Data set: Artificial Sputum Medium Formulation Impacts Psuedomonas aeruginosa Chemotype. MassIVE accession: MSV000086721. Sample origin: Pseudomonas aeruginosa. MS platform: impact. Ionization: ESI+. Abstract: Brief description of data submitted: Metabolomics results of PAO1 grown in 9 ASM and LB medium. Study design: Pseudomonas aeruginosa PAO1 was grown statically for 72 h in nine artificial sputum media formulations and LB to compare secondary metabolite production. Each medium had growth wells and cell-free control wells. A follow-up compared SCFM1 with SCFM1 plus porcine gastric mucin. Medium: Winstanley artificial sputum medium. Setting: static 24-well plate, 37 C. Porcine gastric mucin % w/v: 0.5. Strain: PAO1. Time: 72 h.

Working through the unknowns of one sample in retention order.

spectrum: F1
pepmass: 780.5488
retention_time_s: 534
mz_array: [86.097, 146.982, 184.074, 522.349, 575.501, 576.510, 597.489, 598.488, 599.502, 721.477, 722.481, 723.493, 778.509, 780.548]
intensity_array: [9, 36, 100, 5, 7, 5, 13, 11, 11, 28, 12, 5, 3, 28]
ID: Ion formula probably C42H80NNaO8P+. Class: Glycerophospholipids. Estimated probability 0.62.
Peak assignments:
  m/z 780.548 precursor
  m/z 723.493 C39H73NaO8P+
  m/z 721.477 C39H71NaO8P+
  m/z 597.489 C39H65O4+
  m/z 146.982 C2H5NaO4P+
  m/z 86.097 C5H12N+

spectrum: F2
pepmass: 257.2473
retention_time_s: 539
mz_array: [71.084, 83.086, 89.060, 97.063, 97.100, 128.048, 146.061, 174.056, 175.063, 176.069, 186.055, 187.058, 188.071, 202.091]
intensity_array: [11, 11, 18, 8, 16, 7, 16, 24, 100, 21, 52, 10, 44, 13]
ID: Ion formula probably C16H33O2+. A better scan would help confirm this. Much of the strong signal is not assigned to this ion.

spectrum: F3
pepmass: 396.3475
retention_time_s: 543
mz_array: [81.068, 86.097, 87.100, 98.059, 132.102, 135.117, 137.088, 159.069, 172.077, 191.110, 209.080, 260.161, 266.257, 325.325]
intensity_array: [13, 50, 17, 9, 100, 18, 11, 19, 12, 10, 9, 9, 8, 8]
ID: Probably FA 18:1 amide of leucine, C24H45NO3, as [M+H]+. Estimated probability 0.76.
Peak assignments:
  m/z 135.117 C10H15+
  m/z 132.102 C6H14NO2+
  m/z 98.059 C5H8NO+
  m/z 86.097 C5H12N+

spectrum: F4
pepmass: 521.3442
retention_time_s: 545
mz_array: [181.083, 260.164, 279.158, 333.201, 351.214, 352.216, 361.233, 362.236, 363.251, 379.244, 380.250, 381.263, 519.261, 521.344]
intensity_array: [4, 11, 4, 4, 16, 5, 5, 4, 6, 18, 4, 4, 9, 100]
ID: Formula: undetermined. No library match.

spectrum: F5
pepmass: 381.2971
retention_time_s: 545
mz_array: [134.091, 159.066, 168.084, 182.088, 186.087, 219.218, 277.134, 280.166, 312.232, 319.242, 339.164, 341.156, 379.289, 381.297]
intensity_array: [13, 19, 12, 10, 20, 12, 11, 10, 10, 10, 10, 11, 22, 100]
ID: Ion formula probably C21H42NaO4+. Another ion of the same compound would help confirm this.

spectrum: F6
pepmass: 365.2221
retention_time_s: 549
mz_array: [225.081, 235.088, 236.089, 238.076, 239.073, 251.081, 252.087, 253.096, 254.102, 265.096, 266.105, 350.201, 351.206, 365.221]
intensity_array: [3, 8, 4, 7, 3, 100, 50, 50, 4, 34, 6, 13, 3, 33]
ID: Tentatively 1-(methylamino)-4-(octylamino)anthracene-9,10-dione, CCCCCCCCNc1ccc(NC)c2c1C(=O)c1ccccc1C2=O or a related isomer (C23H28N2O2, [M+H]+). Class: Anthracenes. A better scan would help confirm this. Estimated probability 0.52.
Chance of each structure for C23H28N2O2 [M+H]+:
  1-(methylamino)-4-(octylamino)anthracene-9,10-dione, CCCCCCCCNc1ccc(NC)c2c1C(=O)c1ccccc1C2=O 0.32
  1-(2-ethylhexylamino)-4-(methylamino)anthracene-9,10-dione, CCCCC(CC)CNc1ccc(NC)c2c1C(=O)c1ccccc1C2=O 0.18
  none of these 0.50
Peak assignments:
  m/z 365.221 precursor
  m/z 265.096 C16H13N2O2+
  m/z 253.096 C15H13N2O2+
  m/z 251.081 C15H11N2O2+
  m/z 235.088 C15H11N2O+

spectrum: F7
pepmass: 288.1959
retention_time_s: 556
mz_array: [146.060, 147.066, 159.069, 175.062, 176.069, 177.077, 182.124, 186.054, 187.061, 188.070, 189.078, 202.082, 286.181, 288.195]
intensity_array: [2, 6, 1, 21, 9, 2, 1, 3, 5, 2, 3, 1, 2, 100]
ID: Ion formula C18H26NO2+; adduct and structure open. Class: Quinolines and derivatives. A better scan would help confirm this. Estimated probability 0.98.
Peak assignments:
  m/z 288.195 precursor
  m/z 189.078 C11H11NO2+•
  m/z 188.070 C11H10NO2+
  m/z 175.062 C10H9NO2+•
  m/z 146.060 C9H8NO+

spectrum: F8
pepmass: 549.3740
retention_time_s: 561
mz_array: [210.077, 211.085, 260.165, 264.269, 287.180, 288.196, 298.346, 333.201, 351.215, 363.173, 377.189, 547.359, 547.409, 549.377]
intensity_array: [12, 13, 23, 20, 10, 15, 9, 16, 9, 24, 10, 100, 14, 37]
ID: Formula: undetermined. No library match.
